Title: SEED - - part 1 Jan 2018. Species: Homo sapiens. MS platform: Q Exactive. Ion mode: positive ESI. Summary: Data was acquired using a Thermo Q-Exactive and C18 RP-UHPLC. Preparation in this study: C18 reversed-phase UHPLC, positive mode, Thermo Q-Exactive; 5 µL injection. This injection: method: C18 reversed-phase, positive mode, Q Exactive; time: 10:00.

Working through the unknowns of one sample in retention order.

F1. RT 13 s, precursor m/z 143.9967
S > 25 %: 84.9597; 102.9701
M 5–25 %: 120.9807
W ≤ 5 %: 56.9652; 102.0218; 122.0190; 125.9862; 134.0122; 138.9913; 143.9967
Reads as calcium adduct ion (CaC4H5N2Na+). Estimated probability 0.80.

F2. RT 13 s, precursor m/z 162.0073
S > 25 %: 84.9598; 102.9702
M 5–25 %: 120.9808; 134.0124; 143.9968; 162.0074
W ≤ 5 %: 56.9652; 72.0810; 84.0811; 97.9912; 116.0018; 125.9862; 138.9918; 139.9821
Reads as inorganic or metal-containing ion. Estimated probability 0.80.

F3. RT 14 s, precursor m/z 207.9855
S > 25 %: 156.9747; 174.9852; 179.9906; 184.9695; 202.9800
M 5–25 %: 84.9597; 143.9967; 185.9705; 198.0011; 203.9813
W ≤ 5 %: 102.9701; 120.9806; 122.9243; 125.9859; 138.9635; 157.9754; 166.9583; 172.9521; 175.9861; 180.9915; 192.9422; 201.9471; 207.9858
Reads as inorganic or metal-containing ion. Estimated probability 0.80.

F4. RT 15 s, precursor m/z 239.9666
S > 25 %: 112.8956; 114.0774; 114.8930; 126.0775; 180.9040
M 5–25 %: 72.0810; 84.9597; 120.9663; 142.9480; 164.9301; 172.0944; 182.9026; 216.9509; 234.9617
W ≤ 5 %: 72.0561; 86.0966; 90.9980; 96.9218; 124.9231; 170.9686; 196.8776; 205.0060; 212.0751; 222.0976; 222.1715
Reads as inorganic or metal-containing ion. Estimated probability 0.65.

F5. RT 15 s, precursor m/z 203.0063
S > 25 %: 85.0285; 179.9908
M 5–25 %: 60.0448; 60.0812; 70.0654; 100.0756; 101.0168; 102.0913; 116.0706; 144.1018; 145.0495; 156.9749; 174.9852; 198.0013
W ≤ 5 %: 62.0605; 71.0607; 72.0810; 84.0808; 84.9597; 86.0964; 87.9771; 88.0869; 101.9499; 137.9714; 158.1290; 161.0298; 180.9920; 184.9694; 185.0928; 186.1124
Formula: undetermined. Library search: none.

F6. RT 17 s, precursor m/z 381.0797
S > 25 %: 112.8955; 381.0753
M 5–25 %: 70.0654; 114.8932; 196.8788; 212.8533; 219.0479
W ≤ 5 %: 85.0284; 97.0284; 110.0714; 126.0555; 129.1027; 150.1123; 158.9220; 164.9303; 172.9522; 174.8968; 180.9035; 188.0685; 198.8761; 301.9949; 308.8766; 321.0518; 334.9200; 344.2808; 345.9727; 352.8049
Reads as inorganic or metal-containing ion. Estimated probability 0.80.

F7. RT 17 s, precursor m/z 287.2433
S > 25 %: 100.0757 [C5H10NO+]; 171.1492 [C9H19N2O+]
M 5–25 %: 112.8957; 172.9522; 212.8535; 287.2434 [C14H31N4O2+ precursor]
W ≤ 5 %: 70.0655; 72.0812; 96.0444; 101.0792; 114.8932; 115.0368; 118.0862; 126.0547; 154.9415; 172.1528; 185.0921; 214.9624; 226.1182; 228.9782; 246.9888; 250.9582; 269.2333 [C14H29N4O+ (loss of H2O)]; 270.0978
Likely N1,N12-Diacetylspermine, CC(=O)NCCCNCCCCNCCCNC(C)=O (C14H30N4O2, [M+H]+). Likely class: Carboximidic acids and derivatives. Estimated probability 0.71.
Chance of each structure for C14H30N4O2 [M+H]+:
  N1,N12-Diacetylspermine, CC(=O)NCCCNCCCCNCCCNC(C)=O (0.71)
  something else (0.29)

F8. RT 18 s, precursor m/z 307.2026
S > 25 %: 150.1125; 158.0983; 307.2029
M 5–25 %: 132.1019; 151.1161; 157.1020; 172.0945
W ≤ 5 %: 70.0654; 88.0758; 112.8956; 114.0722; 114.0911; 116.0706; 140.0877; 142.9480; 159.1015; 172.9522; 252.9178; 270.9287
Fragments with one fitting formula: 157.1020 C12H13+, 150.1125 C6H16NO3+, 132.1019 C6H14NO2+. Formula: undetermined. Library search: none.

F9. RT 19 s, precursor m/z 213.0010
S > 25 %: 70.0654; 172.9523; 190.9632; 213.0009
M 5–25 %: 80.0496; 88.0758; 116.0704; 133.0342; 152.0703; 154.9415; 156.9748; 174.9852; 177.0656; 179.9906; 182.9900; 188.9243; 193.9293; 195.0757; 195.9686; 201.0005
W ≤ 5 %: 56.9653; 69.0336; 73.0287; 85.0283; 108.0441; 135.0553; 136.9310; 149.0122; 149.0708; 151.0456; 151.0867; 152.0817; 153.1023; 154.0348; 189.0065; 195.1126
Losses from the precursor: CH2O to 182.9900. Formula: undetermined. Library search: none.

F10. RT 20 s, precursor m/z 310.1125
S > 25 %: 60.0448 [C2H6NO+]; 112.0393 [C5H6NO2+]; 121.0284 [C7H5O2+]; 130.0498 [C5H8NO3+]; 136.0756 [C8H10NO+]; 147.0761; 151.0389 [C8H7O3+]; 167.0339 [C8H7O4+]; 179.0338 [C9H7O4+]; 196.0604 [C9H10NO4+]; 197.0444 [C9H9O5+]; 274.0917 [C11H16NO7+ (loss of 2 H2O)]
M 5–25 %: 68.0498 [C4H6N+]; 81.0336 [C5H5O+]; 84.0444 [C4H6NO+]; 85.0285 [C4H5O2+]; 97.0283 [C5H5O2+]; 101.0596 [C5H9O2+]; 103.0389 [C4H7O3+]; 110.0600 [C6H8NO+]; 123.0441 [C7H7O2+]; 126.0550 [C6H8NO2+]; 136.0392 [C7H6NO2+]; 150.0550 [C8H8NO2+]; 150.1126 [C6H16NO3+]; 154.0499 [C7H8NO3+]; 166.0499 [C8H8NO3+]; 172.0603 [C7H10NO4+]; 178.0498 [C9H8NO3+]; 213.0014; 214.0705 [C9H12NO5+ (loss of C2H8O4)]; 215.0546 [C9H11O6+ (loss of C2H9NO3)]; 232.0815 [C9H14NO6+ (loss of C2H6O3)]; 250.0926 [C9H16NO7+ (loss of C2H4O2)]; 256.0807 [C11H14NO6+ (loss of 3 H2O)]; 292.1014 [C11H18NO8+ (loss of H2O)]
[M+H]+ of C11H19NO9; best candidate, uncertain: N-acetylneuraminate, CC(=O)NC1C(O)CC(O)(C(=O)O)OC1C(O)C(O)CO. Likely class: Organooxygen compounds. Estimated probability 0.66.
Chance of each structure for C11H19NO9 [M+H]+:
  N-acetylneuraminate, CC(=O)NC1C(O)CC(O)(C(=O)O)OC1C(O)C(O)CO (0.66)
  Aceneuramic acid, CC(=O)NC(C(O)CC(=O)C(=O)O)C(O)C(O)C(O)CO (0.06)
  something else (0.28)

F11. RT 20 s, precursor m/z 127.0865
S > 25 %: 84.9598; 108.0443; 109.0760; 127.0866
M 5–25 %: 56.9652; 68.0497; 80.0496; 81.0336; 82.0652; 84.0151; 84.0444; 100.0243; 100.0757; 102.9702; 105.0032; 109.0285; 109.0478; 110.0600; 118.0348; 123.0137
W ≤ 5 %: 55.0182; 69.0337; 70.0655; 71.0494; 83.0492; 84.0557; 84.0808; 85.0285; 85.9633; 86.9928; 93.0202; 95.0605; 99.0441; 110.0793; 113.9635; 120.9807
Ion C6H11N2O+, likely [M+H]+ of C6H10N2O; structure open.

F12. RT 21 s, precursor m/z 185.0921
S > 25 %: 121.0760 [C7H9N2+ (loss of CH2O2 + H2O)]; 149.0710 [C8H9N2O+ (loss of 2 H2O)]; 167.0814 [C8H11N2O2+ (loss of H2O)]; 167.1180; 185.0920 [C8H13N2O3+ precursor]
M 5–25 %: 70.0655 [C4H8N+]; 84.0810 [C5H10N+]; 84.9597; 86.0964 [C5H12N+ (loss of C3HNO3)]; 109.0761 [C6H9N2+ (loss of C2H4O3)]; 122.0599 [C7H8NO+ (loss of CH5NO2)]; 123.0552 [C6H7N2O+ (loss of C2H6O2)]; 123.0916 [C7H11N2+ (loss of CH2O3)]; 124.0619; 124.1120; 125.0001; 125.0496; 125.0710 [C6H9N2O+ (loss of C2H4O2)]; 126.0550 [C6H8NO2+ (loss of C2H5NO)]; 127.0866 [C6H11N2O+ (loss of C2H2O2)]; 128.0707 [C6H10NO2+ (loss of C2H3NO)]; 135.0553 [C7H7N2O+ (loss of CH6O2)]; 136.0757; 137.0699; 137.0798; 138.0549 [C7H8NO2+ (loss of CH5NO)]; 138.0821; 139.0865 [C7H11N2O+ (loss of CH2O2)]; 140.0702 [C7H10NO2+ (loss of CH3NO)]; 149.0499; 149.1070; 152.0706; 166.0497; 166.0859; 167.0598; 168.1020
Ion C8H13N2O3+, likely [M+H]+ of C8H12N2O3; structure open. Estimated probability 0.76.

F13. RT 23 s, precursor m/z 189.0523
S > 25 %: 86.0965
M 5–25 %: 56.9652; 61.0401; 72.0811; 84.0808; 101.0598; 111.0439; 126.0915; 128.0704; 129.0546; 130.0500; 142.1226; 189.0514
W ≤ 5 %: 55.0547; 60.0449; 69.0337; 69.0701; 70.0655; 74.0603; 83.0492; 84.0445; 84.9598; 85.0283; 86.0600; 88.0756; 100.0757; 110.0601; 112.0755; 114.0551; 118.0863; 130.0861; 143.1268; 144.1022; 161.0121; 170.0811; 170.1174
Fragments with one fitting formula: 130.0500 C5H8NO3+, 101.0598 C5H9O2+, 84.0808 C5H10N+, 72.0811 C4H10N+. Formula: undetermined. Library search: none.

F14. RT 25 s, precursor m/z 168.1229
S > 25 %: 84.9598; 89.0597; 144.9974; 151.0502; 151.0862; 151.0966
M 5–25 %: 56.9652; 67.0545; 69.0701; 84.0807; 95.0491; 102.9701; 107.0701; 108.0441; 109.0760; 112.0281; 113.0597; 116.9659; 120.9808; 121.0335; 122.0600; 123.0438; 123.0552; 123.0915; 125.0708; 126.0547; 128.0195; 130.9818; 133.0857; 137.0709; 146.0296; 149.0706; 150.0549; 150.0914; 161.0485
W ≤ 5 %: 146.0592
Ion C6H18NO4+, likely [M+NH4]+ of C6H14O4; structure open. Much of the strong signal is not assigned to this ion.

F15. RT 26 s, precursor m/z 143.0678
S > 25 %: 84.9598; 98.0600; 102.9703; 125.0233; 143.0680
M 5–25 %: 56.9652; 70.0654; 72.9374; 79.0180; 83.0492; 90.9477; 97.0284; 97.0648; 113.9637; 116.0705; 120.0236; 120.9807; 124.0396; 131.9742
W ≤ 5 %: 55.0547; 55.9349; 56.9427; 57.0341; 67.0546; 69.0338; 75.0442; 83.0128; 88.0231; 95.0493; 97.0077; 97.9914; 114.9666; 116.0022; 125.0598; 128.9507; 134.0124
Fragments with one fitting formula: 98.0600 C5H8NO+, 97.0284 C5H5O2+, 70.0654 C4H8N+. Formula: undetermined. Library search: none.

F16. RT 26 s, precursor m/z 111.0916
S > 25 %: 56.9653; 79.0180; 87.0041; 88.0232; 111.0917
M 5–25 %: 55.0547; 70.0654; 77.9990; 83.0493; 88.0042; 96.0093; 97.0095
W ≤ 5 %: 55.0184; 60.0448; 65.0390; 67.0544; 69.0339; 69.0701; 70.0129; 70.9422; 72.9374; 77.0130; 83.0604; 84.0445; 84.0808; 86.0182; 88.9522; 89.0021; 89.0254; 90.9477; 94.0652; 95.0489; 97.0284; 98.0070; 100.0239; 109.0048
Best ion formula, uncertain: C6H11N2+. Much of the strong signal is not assigned to this ion.
